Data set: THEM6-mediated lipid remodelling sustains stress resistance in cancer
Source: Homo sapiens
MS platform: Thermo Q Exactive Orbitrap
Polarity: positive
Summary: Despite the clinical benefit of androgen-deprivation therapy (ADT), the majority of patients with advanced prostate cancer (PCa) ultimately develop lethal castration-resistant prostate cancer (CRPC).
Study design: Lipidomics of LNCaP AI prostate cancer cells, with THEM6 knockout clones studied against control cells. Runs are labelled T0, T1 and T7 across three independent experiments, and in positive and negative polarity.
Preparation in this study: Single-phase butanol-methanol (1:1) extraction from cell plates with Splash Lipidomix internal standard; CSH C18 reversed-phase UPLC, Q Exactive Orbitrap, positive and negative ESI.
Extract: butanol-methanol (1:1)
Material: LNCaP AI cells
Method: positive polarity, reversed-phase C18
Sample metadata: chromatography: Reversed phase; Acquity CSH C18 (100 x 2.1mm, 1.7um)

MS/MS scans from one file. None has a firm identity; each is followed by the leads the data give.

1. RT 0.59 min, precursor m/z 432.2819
strong (>30%): 89.060 [C4H9O2+ (piece *CCOCCO)] 133.086 [C6H13O3+ (piece *CCOCCOCCO)] 177.112 [C8H17O4+ (piece *CCOCCOCCOCCO)]
medium (5-30%): 87.044 [C4H7O2+] 221.138 [C10H21O5+ (piece *CCOCCOCCOCCOCCO)] 415.254 [C18H39O10+ loss of NH3]
weak (<5%): 131.070 [C6H11O3+] 159.082 175.097 [C8H15O4+] 195.124 265.165 283.175 309.191 371.228
Identity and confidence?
[M+NH4]+ of C18H38O10, probably Nonaethylene glycol, OCCOCCOCCOCCOCCOCCOCCOCCOCCO. Class: Organooxygen compounds. Confidence 0.88.
Ranked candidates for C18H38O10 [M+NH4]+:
0.88 Nonaethylene glycol, OCCOCCOCCOCCOCCOCCOCCOCCOCCO
0.12 other

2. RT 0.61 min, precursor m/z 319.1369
strong (>30%): 319.137 [C12H24NaO8+ (precursor)]
weak (<5%): 171.063 [C6H12NaO4+] 215.090 [C8H16NaO5+]
What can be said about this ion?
Ion formula C12H24NaO8+; adduct and structure open. Confidence 0.98.

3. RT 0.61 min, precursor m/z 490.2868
strong (>30%): 87.044 [C4H7O2+] 89.060 [C4H9O2+] 133.086 [C6H13O3+] 175.097 [C8H15O4+]
medium (5-30%): 57.028 57.966 65.917 131.070 [C6H11O3+] 165.842 177.113 [C8H17O4+] 219.123 [C10H19O5+] 273.195 327.201
What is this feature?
C20H44NO12+; most likely C20H40O12 as [M+NH4]+. No structure assigned. Confidence 0.87.

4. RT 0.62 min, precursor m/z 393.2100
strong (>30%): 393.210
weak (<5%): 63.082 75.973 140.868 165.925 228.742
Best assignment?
Ion formula C16H34NaO9+; adduct and structure open. This ion alone may not settle the call.

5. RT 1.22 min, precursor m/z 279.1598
strong (>30%): 149.024 [C8H5O3+]
medium (5-30%): 57.070 [C4H9+]
weak (<5%): 167.034 191.070 205.086 209.081
Identity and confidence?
Tentatively Dibutyl phthalate, CCCCOC(=O)c1ccccc1C(=O)OCCCC or a related isomer (C16H22O4, [M+H]+). Class: Benzene and substituted derivatives. Confidence 0.55.
Ranked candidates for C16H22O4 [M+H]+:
0.55 Dibutyl phthalate, CCCCOC(=O)c1ccccc1C(=O)OCCCC
0.11 Diisobutyl phthalate, CC(C)COC(=O)c1ccccc1C(=O)OCC(C)C
0.34 other

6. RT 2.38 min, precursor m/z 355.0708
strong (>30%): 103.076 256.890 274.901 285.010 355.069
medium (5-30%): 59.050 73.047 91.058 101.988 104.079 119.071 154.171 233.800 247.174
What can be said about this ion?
Fragments with one fitting formula: 119.071 C5H11O3+, 103.076 C5H11O2+, 59.050 C3H7O+. No confident formula. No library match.

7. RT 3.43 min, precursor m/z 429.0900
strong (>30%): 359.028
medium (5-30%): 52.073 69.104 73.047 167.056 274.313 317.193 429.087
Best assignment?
Likely siloxane background ion. Confidence 0.95.

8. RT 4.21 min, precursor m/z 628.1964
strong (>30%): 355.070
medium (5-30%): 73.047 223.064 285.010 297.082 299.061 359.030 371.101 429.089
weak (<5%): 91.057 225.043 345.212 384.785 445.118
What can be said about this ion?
Likely siloxane background ion. Confidence 0.95.

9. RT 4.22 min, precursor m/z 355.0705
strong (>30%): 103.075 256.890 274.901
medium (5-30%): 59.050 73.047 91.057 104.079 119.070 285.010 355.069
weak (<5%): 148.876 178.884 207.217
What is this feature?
Fragments with one fitting formula: 119.070 C5H11O3+, 103.075 C5H11O2+, 59.050 C3H7O+. No confident formula. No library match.

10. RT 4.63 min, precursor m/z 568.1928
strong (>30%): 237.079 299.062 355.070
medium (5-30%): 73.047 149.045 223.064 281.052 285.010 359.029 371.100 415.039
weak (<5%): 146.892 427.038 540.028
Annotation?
Likely siloxane background ion. Confidence 0.95.

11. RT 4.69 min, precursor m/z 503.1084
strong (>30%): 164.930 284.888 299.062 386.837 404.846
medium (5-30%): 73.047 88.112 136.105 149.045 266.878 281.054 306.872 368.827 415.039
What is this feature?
Likely inorganic or metal-containing ion. Confidence 0.80.

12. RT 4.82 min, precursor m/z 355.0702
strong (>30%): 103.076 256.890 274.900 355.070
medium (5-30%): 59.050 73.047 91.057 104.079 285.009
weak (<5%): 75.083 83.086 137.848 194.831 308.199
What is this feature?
Fragments with one fitting formula: 103.076 C5H11O2+, 59.050 C3H7O+. No confident formula. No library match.

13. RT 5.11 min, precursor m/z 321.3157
strong (>30%): 321.315 [C22H41O+ (precursor)]
medium (5-30%): 69.070 [C5H9+] 81.071 [C6H9+] 81.940 83.086 [C6H11+] 95.086 [C7H11+] 97.102 [C7H13+] 109.101 [C8H13+] 111.117 [C8H15+] 123.117 [C9H15+] 140.919 153.194 303.304 [C22H39+ loss of H2O]
What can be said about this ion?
Ion formula C22H41O+; adduct and structure open. Confidence 0.99.

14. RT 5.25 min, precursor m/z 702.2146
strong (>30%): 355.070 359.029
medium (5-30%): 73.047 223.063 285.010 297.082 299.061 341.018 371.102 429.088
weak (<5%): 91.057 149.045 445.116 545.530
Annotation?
Likely siloxane background ion. Confidence 0.95.

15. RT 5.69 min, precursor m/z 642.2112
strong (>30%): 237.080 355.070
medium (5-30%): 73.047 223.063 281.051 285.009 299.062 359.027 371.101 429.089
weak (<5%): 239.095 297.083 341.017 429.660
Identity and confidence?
Likely siloxane background ion. Confidence 0.95.

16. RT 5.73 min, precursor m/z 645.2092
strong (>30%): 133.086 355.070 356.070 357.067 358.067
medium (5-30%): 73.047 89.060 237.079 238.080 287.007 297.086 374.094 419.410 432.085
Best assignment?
Fragments with one fitting formula: 133.086 C6H13O3+, 89.060 C4H9O2+. Possible markers: 133.086 (polyethylene glycol unit), 89.060 (polyethylene glycol unit). No confident formula. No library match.

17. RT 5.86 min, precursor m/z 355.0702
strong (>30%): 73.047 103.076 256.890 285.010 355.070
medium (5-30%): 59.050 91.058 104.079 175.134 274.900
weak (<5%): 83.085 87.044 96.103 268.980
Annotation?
Fragments with one fitting formula: 103.076 C5H11O2+, 59.050 C3H7O+. No confident formula. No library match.

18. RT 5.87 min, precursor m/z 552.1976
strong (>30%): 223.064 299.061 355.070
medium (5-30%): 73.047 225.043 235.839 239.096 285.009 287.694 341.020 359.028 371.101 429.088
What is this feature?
Likely siloxane background ion. Confidence 0.95.

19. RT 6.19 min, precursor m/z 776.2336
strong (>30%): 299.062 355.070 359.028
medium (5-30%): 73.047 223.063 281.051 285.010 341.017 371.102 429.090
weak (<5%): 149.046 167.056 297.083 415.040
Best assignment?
Likely siloxane background ion. Confidence 0.95.

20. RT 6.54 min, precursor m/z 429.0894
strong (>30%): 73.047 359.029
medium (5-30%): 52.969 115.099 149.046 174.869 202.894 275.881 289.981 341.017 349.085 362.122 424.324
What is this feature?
Likely siloxane background ion. Confidence 0.95.

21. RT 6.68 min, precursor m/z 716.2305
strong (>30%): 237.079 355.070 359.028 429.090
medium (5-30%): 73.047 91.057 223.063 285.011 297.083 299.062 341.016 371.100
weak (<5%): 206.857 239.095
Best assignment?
Likely siloxane background ion. Confidence 0.95.

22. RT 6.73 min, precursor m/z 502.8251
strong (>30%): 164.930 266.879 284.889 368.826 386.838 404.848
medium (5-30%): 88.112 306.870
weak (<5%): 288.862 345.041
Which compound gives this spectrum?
Likely inorganic or metal-containing ion. Confidence 0.80.

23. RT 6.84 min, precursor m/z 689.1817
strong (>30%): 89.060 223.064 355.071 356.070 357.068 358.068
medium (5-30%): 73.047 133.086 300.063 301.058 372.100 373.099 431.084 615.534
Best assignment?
Fragments with one fitting formula: 133.086 C6H13O3+, 89.060 C4H9O2+. Possible markers: 133.086 (polyethylene glycol unit), 89.060 (polyethylene glycol unit). No confident formula. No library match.

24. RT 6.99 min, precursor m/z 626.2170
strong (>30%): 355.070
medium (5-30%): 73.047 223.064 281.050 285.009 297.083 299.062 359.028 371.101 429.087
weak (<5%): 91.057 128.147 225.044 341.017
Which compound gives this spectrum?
Likely siloxane background ion. Confidence 0.95.

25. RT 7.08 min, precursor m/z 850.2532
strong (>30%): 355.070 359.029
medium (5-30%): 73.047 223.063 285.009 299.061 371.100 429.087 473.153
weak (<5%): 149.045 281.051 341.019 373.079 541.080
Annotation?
Likely siloxane background ion. Confidence 0.95.

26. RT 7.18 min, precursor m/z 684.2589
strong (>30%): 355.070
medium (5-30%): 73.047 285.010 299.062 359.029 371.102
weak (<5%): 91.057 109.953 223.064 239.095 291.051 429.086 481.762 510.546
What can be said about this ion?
Likely siloxane background ion. Confidence 0.95.

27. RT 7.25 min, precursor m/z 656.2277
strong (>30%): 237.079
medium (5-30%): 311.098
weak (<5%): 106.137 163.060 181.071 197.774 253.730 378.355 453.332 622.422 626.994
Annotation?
Candidate ion formulas, none certain: C32H38N3O10S+, score 0.17. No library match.

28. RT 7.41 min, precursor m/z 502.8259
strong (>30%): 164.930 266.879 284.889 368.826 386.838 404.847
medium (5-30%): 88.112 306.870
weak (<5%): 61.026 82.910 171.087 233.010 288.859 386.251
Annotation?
Likely inorganic or metal-containing ion. Confidence 0.80.

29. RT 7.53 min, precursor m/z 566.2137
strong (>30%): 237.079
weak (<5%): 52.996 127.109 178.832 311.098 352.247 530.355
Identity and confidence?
Candidate ion formulas, none certain: C25H38NNaO10P+, score 0.14. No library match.
